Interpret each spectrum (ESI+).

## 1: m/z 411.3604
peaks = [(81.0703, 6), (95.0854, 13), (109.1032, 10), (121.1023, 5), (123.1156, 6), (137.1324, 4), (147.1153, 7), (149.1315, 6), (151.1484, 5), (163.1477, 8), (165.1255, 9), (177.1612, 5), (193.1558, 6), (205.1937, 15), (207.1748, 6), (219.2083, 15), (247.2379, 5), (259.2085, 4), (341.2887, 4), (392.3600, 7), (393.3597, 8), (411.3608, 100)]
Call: Tentative composition C29H47O+. Estimated probability 0.57. Elutes at 14.7 min.
Assigned peaks: 81.0703 = C6H9+ | 95.0854 = C7H11+ | 137.1324 = C10H17+ | 147.1153 = C11H15+ | 151.1484 = C11H19+ | 165.1255 = C11H17O+ | 205.1937 = C15H25+ | 207.1748 = C14H23O+ | 219.2083 = C16H27+ | 411.3608 = C29H47O+ (precursor)
Candidates for C29H46O [M+H]+, with the chance of each: CC1CCC2(C)CCC3(C)C(=CCC4C5(C)CCC(=O)C(C)C5CCC43C)C2C1C: 15% | CC(=CCC(C)C1CC1C)C1CCC2C3CC=C4CC(O)CCC4(C)C3CCC12C: 5% | CC1(C)CCC2CCC3(C)C(=CCC4C5(C)CCC(=O)C(C)(C)C5CCC43C)C2C1: 3% | something else: 77%

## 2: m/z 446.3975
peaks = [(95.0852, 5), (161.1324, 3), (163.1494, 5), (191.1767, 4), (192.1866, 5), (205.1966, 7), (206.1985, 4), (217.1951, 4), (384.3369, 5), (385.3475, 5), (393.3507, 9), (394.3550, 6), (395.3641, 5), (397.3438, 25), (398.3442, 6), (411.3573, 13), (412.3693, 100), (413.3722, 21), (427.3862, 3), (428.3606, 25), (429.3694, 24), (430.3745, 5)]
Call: Likely formula C29H48O2 ([M+NH4]+, ion C29H52NO2+). Estimated probability 0.89. Elutes at 14.8 min.
Assigned peaks: 95.0852 = C7H11+ | 205.1966 = C15H25+ | 385.3475 = C27H45O+ (C2H7NO lost) | 393.3507 = C29H45+ (2 H2O + NH3 lost) | 397.3438 = C28H45O+ (CH7NO lost) | 411.3573 = C29H47O+ (H2O + NH3 lost) | 429.3694 = C29H49O2+ (NH3 lost)

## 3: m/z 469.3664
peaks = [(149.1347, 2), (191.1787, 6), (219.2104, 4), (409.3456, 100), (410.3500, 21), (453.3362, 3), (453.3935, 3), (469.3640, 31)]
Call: Likely formula C31H48O3 ([M+H]+, ion C31H49O3+). Estimated probability 0.90. Elutes at 14.8 min.
Assigned peaks: 219.2104 = C16H27+ | 409.3456 = C29H45O+ (C2H4O2 lost) | 469.3640 = C31H49O3+ (precursor)
Candidates for C31H48O3 [M+H]+, with the chance of each: CC(=O)OC1CCC2(C)C3CC(=O)C4=C(CCC5(C)CCC(C)C(C)C45)C3(C)CCC2C1(C)C: 7% | CC(=O)OC1CCC2(C)C(CCC3(C)C4CCC5(C)CC(=O)C(C(C)C)=C5C4CCC32)C1(C)C: 6% | Methyl oleanonate, COC(=O)C12CCC(C)(C)CC1C1=CCC3C4(C)CCC(=O)C(C)(C)C4CCC3(C)C1(C)CC2: 6% | something else: 81%

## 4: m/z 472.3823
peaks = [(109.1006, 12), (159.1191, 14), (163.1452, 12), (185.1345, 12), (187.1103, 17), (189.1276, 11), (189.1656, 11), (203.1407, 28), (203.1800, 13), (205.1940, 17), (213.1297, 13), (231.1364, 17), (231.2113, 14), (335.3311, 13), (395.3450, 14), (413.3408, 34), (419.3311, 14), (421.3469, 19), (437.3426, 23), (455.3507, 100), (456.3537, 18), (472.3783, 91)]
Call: Likely formula C30H46O3 ([M+NH4]+, ion C30H50NO3+). A better scan would help confirm this. Estimated probability 0.75. Elutes at 14.8 min.
Assigned peaks: 109.1006 = C8H13+ | 187.1103 = C13H15O+ | 189.1276 = C13H17O+ | 203.1407 = C14H19O+ | 205.1940 = C15H25+ | 231.1364 = C15H19O2+ | 231.2113 = C17H27+ | 335.3311 = C23H43O+ | 413.3408 = C28H45O2+ (C2H5NO lost) | 419.3311 = C30H43O+ (2 H2O + NH3 lost) | 437.3426 = C30H45O2+ (H2O + NH3 lost) | 455.3507 = C30H47O3+ (NH3 lost) | 472.3783 = C30H50NO3+ (precursor)
Candidates for C30H46O3 [M+NH4]+, with the chance of each: CC1C(=O)CC(=O)C2C3(C)CCC4(C)C5CC(C)(C)CCC5(C)CCC4(C)C3CCC12C=O: 22% | CC1C(=O)CC(=O)C2C1(C)CCC1C2(C)CCC2(C)C3CC(C)(C)CCC3(C)CCC12C=O: 7% | CC1C(=O)CCC2C3(C)CCC4(C)C5CC(C)(C)CCC5(C)CCC4(C)C3CC(=O)C12C=O: 6% | something else: 65%

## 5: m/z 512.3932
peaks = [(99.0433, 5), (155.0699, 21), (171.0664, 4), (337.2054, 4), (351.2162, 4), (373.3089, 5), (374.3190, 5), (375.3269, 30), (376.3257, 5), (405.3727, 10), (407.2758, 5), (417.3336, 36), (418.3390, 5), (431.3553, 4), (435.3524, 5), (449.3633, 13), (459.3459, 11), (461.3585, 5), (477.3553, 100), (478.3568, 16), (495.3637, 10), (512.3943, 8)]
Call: Tentative composition C29H54NO6+. Estimated probability 0.64. Elutes at 14.8 min.
Assigned peaks: 99.0433 = C5H7O2+ | 155.0699 = C8H11O3+ | 375.3269 = C25H43O2+ | 405.3727 = C27H49O2+ | 417.3336 = C27H45O3+ (C2H9NO3 lost) | 431.3553 = C28H47O3+ (CH7NO3 lost) | 449.3633 = C28H49O4+ (CH5NO2 lost) | 459.3459 = C29H47O4+ (2 H2O + NH3 lost) | 477.3553 = C29H49O5+ (H2O + NH3 lost) | 495.3637 = C29H51O6+ (NH3 lost) | 512.3943 = C29H54NO6+ (precursor)

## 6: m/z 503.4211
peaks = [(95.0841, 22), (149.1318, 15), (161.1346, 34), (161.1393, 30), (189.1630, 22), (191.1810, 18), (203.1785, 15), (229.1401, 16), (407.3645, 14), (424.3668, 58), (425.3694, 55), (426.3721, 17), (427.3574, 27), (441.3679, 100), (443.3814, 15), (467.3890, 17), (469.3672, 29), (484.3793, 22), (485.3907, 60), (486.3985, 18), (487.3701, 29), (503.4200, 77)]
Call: Tentative composition C31H55N2O3+. A better scan would help confirm this. Estimated probability 0.81. Elutes at 14.9 min.
Assigned peaks: 95.0841 = C7H11+ | 425.3694 = C25H49N2O3+ (C6H6 lost) | 427.3574 = C29H47O2+ (C2H8N2O lost) | 441.3679 = C30H49O2+ (CH6N2O lost) | 486.3985 = C31H52NO3+ (NH3 lost) | 503.4200 = C31H55N2O3+ (precursor)

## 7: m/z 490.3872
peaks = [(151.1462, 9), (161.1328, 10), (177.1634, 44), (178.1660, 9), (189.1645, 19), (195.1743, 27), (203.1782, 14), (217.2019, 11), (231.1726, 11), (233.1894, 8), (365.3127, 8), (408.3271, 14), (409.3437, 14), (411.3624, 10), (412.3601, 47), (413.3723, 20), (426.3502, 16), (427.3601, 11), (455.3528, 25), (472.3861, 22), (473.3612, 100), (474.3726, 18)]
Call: Tentative composition C30H52NO4+. Estimated probability 0.85. Elutes at 14.9 min.
Assigned peaks: 151.1462 = C11H19+ | 195.1743 = C13H23O+ | 231.1726 = C16H23O+ | 233.1894 = C16H25O+ | 408.3271 = C28H42NO+ (C2H10O3 lost) | 409.3437 = C29H45O+ (CH7NO3 lost) | 411.3624 = C29H47O+ (CH5NO3 lost) | 412.3601 = C28H46NO+ (C2H6O3 lost) | 413.3723 = C29H49O+ (CH3NO3 lost) | 427.3601 = C29H47O2+ (CH5NO2 lost) | 455.3528 = C30H47O3+ (H2O + NH3 lost) | 473.3612 = C30H49O4+ (NH3 lost)

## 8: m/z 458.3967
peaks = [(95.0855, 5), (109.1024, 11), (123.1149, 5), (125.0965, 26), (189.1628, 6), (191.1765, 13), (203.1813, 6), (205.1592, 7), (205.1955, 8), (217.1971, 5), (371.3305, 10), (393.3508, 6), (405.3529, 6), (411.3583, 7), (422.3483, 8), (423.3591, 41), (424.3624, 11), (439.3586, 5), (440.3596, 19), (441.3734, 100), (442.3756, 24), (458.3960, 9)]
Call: Likely formula C30H48O2 ([M+NH4]+, ion C30H52NO2+). Estimated probability 0.90. Elutes at 15.0 min.
Assigned peaks: 95.0855 = C7H11+ | 109.1024 = C8H13+ | 125.0965 = C8H13O+ | 205.1592 = C14H21O+ | 205.1955 = C15H25+ | 217.1971 = C16H25+ | 371.3305 = C26H43O+ (C4H9NO lost) | 393.3508 = C29H45+ (CH7NO2 lost) | 405.3529 = C30H45+ (2 H2O + NH3 lost) | 411.3583 = C29H47O+ (CH5NO lost) | 423.3591 = C30H47O+ (H2O + NH3 lost) | 441.3734 = C30H49O2+ (NH3 lost) | 458.3960 = C30H52NO2+ (precursor)
Candidates for C30H48O2 [M+NH4]+, with the chance of each: Roburic acid, C=C(C)C1CCC2(C)C(CC=C3C4C(C)C(C)CCC4(C)CCC32C)C1(C)CCC(=O)O: 5% | CC1CCC2(C)CCC3(C)C(=CCC4C5(C)CCC(=O)OC(C)(C)C5CCC43C)C2C1C: 5% | something else: 90%

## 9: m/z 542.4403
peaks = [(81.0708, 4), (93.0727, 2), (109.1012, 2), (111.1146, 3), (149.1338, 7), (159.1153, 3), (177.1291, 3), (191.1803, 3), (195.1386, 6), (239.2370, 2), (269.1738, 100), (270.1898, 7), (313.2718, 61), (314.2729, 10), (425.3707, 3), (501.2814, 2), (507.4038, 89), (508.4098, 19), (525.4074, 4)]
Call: Tentative composition C31H60NO6+. Elutes at 15.0 min.
Assigned peaks: 81.0708 = C6H9+ | 195.1386 = C12H19O2+ | 269.1738 = C15H25O4+ | 313.2718 = C19H37O3+ | 507.4038 = C31H55O5+ (H2O + NH3 lost)

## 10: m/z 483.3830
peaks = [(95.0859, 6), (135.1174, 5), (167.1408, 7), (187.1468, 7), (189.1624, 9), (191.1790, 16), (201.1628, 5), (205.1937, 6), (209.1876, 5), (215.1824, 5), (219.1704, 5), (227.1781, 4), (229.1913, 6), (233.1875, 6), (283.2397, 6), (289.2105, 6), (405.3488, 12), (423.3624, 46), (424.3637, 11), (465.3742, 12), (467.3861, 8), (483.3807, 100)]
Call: Likely formula C32H50O3 ([M+H]+, ion C32H51O3+). Likely class: Prenol lipids. Estimated probability 0.85. Elutes at 15.0 min.
Assigned peaks: 95.0859 = C7H11+ | 167.1408 = C11H19O+ | 187.1468 = C14H19+ | 201.1628 = C15H21+ | 205.1937 = C15H25+ | 209.1876 = C14H25O+ | 227.1781 = C17H23+ | 233.1875 = C16H25O+ | 283.2397 = C21H31+ | 405.3488 = C30H45+ (C2H6O3 lost) | 423.3624 = C30H47O+ (C2H4O2 lost) | 465.3742 = C32H49O2+ (H2O lost) | 483.3807 = C32H51O3+ (precursor)

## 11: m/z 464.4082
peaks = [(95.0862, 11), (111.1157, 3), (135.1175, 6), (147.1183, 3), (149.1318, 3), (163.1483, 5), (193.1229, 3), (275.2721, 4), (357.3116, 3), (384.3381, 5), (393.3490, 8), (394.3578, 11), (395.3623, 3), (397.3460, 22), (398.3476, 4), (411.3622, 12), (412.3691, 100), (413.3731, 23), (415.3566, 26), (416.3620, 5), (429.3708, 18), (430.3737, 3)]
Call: Likely formula C29H50O3 ([M+NH4]+, ion C29H54NO3+). Likely class: Steroids and steroid derivatives. Estimated probability 0.84. Elutes at 15.1 min.
Assigned peaks: 95.0862 = C7H11+ | 393.3490 = C29H45+ (H9NO3 lost) | 397.3460 = C28H45O+ (CH9NO2 lost) | 411.3622 = C29H47O+ (2 H2O + NH3 lost) | 415.3566 = C28H47O2+ (CH7NO lost) | 429.3708 = C29H49O2+ (H2O + NH3 lost)

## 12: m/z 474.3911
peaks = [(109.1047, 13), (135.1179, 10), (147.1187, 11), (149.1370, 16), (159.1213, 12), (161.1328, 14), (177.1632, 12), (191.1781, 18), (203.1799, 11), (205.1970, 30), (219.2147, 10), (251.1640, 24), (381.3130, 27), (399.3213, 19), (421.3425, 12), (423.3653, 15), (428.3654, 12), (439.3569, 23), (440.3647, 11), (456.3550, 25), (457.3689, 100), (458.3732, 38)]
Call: Tentative composition C30H52NO3+. Estimated probability 0.72. Elutes at 15.1 min.
Assigned peaks: 205.1970 = C15H25+ | 251.1640 = C15H23O3+ | 381.3130 = C27H41O+ (C3H11NO2 lost) | 399.3213 = C27H43O2+ (C3H9NO lost) | 421.3425 = C30H45O+ (2 H2O + NH3 lost) | 439.3569 = C30H47O2+ (H2O + NH3 lost) | 457.3689 = C30H49O3+ (NH3 lost)

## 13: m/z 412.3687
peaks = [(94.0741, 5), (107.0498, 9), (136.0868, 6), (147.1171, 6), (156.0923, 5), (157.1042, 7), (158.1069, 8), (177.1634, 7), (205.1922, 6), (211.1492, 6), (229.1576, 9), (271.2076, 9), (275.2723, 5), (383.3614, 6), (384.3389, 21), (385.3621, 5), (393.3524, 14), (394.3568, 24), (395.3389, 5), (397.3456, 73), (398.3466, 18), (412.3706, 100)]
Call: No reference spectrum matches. Formula: undetermined. Neutral losses: H2O to 394.3568, C2H4 to 384.3389. Elutes at 15.1 min.

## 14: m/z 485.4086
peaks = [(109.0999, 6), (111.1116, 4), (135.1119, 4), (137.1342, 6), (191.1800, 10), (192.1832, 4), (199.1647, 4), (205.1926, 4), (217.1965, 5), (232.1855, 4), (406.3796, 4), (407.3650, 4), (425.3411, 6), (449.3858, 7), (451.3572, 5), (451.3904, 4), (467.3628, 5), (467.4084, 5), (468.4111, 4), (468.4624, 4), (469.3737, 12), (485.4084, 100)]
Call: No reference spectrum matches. Formula: undetermined. Neutral losses: 2 H2O to 449.3858, C6H6 to 407.3650. Elutes at 15.2 min.

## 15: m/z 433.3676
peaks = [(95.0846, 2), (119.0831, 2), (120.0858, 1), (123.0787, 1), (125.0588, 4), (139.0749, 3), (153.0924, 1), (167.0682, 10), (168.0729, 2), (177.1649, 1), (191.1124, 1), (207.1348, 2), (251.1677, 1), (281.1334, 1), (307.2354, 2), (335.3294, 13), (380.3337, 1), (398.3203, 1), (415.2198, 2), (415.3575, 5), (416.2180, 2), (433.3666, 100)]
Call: Tentative composition C28H49O3+. Estimated probability 0.56. Elutes at 15.2 min.
Assigned peaks: 95.0846 = C7H11+ | 123.0787 = C8H11O+ | 125.0588 = C7H9O2+ | 139.0749 = C8H11O2+ | 153.0924 = C9H13O2+ | 167.0682 = C9H11O3+ | 335.3294 = C23H43O+ (C5H6O2 lost) | 415.3575 = C28H47O2+ (H2O lost) | 433.3666 = C28H49O3+ (precursor)
Candidates for C28H48O3 [M+H]+, with the chance of each: Cc1c(C)c2c(c(O)c1O)CCC(C)(CCCC(C)CCCC(C)CCCC(C)C)O2: 13% | COc1cc2c(c(C)c1O)OC(C)(CCCC(C)CCCC(C)CCCC(C)C)CC2: 6% | something else: 81%

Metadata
Organism or sample type: Euphorbia fiherenensis
Instrument: Maxis II q-TOF
Preparation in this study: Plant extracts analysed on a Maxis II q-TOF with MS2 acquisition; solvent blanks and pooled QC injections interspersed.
Dataset: Various plant parts
